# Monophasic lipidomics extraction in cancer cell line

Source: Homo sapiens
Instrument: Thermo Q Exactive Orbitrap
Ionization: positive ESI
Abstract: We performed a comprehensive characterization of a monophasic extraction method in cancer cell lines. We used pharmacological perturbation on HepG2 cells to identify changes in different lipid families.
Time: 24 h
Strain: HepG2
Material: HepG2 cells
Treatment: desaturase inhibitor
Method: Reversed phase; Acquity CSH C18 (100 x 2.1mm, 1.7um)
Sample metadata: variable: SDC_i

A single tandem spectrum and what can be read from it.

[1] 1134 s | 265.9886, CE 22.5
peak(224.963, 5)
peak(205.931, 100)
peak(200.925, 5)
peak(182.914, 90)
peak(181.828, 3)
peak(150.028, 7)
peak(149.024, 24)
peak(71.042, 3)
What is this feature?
Reads as inorganic or metal-containing ion.
